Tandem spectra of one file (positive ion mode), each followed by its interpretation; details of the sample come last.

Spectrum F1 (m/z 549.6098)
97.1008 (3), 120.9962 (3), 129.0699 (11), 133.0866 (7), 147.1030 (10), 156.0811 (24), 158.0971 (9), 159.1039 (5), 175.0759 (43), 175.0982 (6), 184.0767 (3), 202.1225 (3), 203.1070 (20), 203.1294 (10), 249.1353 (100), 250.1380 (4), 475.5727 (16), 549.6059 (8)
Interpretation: Small ions: 158.0971 C11H12N+, 156.0811 C11H10N+, 133.0866 C6H13O3+, 129.0699 C10H9+. No confident formula. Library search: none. Elutes at 1003 s.

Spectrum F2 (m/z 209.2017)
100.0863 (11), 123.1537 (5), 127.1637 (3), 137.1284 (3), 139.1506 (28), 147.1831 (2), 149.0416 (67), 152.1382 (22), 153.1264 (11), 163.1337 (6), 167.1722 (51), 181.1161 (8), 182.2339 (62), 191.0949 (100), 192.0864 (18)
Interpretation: Composition C13H25N2+; not identified further. A better scan would help confirm this. Some main peaks are unassigned, so the spectrum may be mixed. Elutes at 1006 s.

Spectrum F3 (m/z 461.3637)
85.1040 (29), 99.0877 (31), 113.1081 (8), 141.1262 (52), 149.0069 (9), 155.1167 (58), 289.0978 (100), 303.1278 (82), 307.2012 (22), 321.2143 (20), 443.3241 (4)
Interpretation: Tentative composition C29H49O4+. A better scan would help confirm this. Some main peaks are unassigned, so the spectrum may be mixed. Elutes at 1009 s.

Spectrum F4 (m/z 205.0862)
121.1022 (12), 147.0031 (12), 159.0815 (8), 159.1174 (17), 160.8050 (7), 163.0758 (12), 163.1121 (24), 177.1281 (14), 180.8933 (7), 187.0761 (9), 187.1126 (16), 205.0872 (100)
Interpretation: Tentative composition C12H13O3+. A better scan would help confirm this. Elutes at 1011 s.

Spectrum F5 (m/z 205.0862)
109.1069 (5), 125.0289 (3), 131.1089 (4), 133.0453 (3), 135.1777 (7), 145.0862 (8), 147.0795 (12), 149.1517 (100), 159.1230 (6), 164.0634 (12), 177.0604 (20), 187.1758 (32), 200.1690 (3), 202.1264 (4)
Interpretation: Tentative composition C12H13O3+. A better scan would help confirm this. Some main peaks are unassigned, so the spectrum may be mixed. Elutes at 1012 s.

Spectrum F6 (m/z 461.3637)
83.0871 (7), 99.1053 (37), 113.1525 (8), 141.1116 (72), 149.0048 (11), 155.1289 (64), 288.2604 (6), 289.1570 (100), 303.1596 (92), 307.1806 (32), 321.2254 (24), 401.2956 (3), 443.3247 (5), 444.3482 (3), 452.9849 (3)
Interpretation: Tentative composition C29H49O4+. A better scan would help confirm this. Some main peaks are unassigned, so the spectrum may be mixed. Elutes at 1018 s.

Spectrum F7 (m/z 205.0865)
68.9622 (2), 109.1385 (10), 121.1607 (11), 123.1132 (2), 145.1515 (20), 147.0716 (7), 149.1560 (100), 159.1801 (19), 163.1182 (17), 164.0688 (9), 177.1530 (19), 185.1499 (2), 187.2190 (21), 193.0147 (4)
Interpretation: Tentative composition C12H13O3+. A better scan would help confirm this. Some main peaks are unassigned, so the spectrum may be mixed. Elutes at 1020 s.

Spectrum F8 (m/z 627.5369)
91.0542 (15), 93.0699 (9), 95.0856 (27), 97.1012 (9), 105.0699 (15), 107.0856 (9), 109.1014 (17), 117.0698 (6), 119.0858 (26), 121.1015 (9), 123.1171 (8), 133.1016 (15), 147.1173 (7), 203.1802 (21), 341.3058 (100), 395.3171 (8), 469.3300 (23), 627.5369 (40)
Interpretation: Tentative composition C41H71O4+. Elutes at 1021 s.
Fragment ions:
- 627.5369: C41H71O4+ precursor
- 395.3171: C24H43O4+
- 341.3058: C21H41O3+
- 203.1802: C15H23+
- 147.1173: C11H15+
- 133.1016: C10H13+
- 123.1171: C9H15+
- 121.1015: C9H13+
- 119.0858: C9H11+
- 117.0698: C9H9+
- 109.1014: C8H13+
- 107.0856: C8H11+
- 105.0699: C8H9+
- 97.1012: C7H13+
- 95.0856: C7H11+
- 93.0699: C7H9+
- 91.0542: C7H7+

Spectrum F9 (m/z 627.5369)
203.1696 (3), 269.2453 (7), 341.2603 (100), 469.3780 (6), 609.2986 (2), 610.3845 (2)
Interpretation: Composition C41H71O4+; not identified further. A better scan would help confirm this. Some main peaks are unassigned, so the spectrum may be mixed. Elutes at 1022 s.

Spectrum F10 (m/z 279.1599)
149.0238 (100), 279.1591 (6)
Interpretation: Likely formula C16H22O4 ([M+H]+, ion C16H23O4+). Class: Benzene and substituted derivatives. Elutes at 1028 s.
Ranked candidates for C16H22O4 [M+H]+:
- Dibutyl phthalate, CCCCOC(=O)c1ccccc1C(=O)OCCCC: 0.27
- Diisobutyl phthalate, CC(C)COC(=O)c1ccccc1C(=O)OCC(C)C: 0.07
- Octyl hydrogen phthalate, CCCCCCCCOC(=O)c1ccccc1C(=O)O: 0.06
- other: 0.60
Fragment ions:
- 279.1591: C16H23O4+ precursor
- 149.0238: C8H5O3+

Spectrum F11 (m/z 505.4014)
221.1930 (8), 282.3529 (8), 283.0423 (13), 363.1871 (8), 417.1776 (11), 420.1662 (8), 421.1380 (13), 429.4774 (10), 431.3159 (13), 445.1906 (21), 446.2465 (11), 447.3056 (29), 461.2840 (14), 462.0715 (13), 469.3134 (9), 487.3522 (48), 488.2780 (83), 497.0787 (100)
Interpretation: Tentative composition C30H53N2O4+. A better scan would help confirm this. Some main peaks are unassigned, so the spectrum may be mixed. Elutes at 1029 s.

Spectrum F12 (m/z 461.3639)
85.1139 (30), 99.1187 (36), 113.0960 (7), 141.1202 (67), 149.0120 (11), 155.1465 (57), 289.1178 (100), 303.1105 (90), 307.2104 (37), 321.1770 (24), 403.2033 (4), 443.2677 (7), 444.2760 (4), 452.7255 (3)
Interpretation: Tentative composition C29H49O4+. A better scan would help confirm this. Some main peaks are unassigned, so the spectrum may be mixed. Elutes at 1032 s.

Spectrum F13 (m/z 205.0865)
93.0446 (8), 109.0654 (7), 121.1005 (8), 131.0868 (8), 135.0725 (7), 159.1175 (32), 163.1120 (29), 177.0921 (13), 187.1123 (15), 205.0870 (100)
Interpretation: Tentative composition C12H13O3+. A better scan would help confirm this. Elutes at 1033 s.

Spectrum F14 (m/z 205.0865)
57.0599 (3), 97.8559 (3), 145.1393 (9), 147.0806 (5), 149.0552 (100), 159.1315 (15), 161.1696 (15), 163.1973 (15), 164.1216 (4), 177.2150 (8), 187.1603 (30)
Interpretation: Tentative composition C12H13O3+. A better scan would help confirm this. Some main peaks are unassigned, so the spectrum may be mixed. Elutes at 1034 s.

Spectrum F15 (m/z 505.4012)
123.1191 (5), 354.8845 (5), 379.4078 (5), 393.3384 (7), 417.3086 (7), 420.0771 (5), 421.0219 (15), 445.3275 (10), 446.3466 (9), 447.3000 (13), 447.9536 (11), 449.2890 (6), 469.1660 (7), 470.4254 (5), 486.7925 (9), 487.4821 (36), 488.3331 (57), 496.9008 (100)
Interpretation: Tentative composition C30H53N2O4+. A better scan would help confirm this. Elutes at 1038 s.

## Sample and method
Acquired on: LTQ Velos ETD
Preparation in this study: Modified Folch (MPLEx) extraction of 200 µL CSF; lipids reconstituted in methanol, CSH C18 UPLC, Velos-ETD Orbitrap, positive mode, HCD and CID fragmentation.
Run details: run type: pooled QC; method: lipidomics LC-MS/MS positive mode
Title: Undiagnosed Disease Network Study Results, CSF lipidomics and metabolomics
